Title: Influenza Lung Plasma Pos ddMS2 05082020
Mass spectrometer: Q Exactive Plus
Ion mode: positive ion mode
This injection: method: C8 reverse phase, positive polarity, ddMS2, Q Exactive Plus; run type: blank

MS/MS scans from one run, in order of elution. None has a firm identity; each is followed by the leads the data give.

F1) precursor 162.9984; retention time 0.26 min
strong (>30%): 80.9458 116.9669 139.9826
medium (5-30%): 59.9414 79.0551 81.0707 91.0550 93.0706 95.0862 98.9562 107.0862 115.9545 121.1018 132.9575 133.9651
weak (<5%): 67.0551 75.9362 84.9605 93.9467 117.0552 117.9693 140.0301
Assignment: No formula scored well. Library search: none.

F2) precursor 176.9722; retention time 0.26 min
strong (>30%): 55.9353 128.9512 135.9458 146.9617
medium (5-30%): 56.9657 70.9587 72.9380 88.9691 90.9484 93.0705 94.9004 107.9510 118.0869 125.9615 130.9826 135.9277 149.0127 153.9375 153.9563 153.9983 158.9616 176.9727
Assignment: Reads as inorganic or metal-containing ion.

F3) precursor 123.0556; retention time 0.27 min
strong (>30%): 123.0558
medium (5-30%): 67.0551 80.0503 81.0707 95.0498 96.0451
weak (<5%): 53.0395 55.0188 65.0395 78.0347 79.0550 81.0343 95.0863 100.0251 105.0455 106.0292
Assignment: The ion is C6H7N2O+.

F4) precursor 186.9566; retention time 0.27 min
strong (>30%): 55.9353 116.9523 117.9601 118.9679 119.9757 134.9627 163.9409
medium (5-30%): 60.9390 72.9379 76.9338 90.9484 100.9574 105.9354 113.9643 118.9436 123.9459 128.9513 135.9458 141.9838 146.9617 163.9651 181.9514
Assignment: Reads as inorganic or metal-containing ion.

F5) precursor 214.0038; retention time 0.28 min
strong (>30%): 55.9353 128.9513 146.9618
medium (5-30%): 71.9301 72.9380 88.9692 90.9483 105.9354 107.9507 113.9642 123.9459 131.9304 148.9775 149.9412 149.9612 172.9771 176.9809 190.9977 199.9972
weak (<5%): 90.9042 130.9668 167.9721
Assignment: Reads as inorganic or metal-containing ion.

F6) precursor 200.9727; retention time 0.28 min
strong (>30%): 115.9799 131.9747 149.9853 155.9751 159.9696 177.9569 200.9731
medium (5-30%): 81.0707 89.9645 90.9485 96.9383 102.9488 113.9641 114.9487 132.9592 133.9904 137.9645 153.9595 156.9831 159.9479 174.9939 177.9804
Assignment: Reads as inorganic or metal-containing ion.

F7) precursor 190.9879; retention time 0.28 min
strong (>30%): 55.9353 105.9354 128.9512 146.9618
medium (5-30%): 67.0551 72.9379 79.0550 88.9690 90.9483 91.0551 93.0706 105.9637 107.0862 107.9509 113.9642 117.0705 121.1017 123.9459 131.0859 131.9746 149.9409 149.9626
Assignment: Reads as inorganic or metal-containing ion.

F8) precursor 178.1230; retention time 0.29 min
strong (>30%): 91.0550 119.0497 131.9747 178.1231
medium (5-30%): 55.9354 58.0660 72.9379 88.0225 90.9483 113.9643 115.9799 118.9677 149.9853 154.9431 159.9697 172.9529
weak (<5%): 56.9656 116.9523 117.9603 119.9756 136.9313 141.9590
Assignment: The ion is C11H16NO+.

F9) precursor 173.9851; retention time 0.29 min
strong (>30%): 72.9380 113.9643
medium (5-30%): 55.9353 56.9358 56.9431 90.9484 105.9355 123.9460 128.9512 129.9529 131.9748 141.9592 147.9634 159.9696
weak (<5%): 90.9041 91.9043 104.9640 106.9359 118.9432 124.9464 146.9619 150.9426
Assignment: Reads as inorganic or metal-containing ion.

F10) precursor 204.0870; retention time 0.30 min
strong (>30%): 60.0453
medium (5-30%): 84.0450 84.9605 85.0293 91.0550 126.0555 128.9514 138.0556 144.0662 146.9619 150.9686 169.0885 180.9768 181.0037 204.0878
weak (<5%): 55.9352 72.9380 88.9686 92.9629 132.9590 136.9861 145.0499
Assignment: Best ion formula, uncertain: C8H14NO5+. This ion alone may not settle the call.
Peak formulas, by exact mass: 204.0878: C8H14NO5+ precursor; 144.0662: C6H10NO3+; 138.0556: C7H8NO2+; 126.0555: C6H8NO2+; 91.0550: C7H7+; 85.0293: C4H5O2+; 84.0450: C4H6NO+; 60.0453: C2H6NO+

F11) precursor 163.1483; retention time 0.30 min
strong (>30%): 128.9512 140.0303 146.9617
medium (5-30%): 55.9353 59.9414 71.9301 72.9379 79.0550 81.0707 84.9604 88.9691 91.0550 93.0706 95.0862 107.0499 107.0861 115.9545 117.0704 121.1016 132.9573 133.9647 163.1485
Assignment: The ion is C12H19+. This scan alone may not settle the call. Much of the strong signal is not assigned to this ion.

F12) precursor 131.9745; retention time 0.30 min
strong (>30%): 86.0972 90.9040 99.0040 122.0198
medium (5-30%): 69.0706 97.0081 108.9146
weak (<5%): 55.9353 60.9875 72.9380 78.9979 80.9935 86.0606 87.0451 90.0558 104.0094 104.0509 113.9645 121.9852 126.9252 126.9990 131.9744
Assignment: No formula scored well. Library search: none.

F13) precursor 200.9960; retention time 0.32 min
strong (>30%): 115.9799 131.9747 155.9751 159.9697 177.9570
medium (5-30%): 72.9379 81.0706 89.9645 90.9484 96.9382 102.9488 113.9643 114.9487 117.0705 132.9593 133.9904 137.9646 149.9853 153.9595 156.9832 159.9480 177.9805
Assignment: Reads as inorganic or metal-containing ion.

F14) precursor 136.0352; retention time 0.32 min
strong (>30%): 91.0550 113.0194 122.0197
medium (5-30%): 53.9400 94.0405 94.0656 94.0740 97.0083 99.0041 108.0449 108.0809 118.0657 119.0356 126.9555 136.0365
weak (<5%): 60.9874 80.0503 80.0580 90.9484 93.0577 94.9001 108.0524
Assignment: Small ions: 91.0550 C7H7+. Often a marker: 91.0550 (benzyl or tropylium); isomers are possible. No formula scored well. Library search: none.

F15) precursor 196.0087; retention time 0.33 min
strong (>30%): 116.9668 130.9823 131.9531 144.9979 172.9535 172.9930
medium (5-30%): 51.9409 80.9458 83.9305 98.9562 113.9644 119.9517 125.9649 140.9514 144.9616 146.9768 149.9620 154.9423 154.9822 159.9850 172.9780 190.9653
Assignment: Reads as inorganic or metal-containing ion.

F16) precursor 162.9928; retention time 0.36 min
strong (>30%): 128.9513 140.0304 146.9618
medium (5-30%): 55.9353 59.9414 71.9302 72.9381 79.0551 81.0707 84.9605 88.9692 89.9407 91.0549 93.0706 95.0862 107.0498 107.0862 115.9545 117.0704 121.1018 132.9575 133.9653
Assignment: Reads as inorganic or metal-containing ion.

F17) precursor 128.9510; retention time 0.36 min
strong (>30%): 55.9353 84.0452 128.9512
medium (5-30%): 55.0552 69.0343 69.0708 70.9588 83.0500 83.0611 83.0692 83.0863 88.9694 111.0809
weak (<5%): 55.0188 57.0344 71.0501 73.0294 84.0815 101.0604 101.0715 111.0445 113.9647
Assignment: Best ion formula, uncertain: C2H3Cl2O2+. This scan alone may not settle the call. Much of the strong signal is not assigned to this ion.

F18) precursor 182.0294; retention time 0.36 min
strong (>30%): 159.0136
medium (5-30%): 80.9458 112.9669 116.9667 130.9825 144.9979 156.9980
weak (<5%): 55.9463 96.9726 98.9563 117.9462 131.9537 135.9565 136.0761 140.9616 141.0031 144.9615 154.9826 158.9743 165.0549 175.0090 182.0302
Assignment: Reads as inorganic or metal-containing ion.

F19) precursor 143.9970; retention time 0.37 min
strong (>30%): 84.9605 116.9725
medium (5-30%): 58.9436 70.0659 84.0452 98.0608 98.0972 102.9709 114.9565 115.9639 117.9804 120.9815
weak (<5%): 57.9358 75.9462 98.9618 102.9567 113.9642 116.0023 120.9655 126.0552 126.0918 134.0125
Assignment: Reads as inorganic or metal-containing ion. This scan alone may not settle the call.

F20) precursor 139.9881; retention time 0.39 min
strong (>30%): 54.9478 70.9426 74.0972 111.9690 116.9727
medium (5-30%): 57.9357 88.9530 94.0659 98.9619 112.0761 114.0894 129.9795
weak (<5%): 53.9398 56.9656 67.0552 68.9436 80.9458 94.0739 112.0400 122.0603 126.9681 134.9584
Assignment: Reads as inorganic or metal-containing ion.

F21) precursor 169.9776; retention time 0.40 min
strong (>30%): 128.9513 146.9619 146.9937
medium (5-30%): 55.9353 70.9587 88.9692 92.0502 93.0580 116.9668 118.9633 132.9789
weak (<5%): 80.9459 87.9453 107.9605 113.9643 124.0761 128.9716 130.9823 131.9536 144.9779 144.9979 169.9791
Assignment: Reads as inorganic or metal-containing ion.

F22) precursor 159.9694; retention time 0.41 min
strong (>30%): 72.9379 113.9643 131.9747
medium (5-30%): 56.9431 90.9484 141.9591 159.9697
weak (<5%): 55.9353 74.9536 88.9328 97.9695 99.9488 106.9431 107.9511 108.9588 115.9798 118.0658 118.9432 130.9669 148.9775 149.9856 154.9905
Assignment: Reads as inorganic or metal-containing ion.
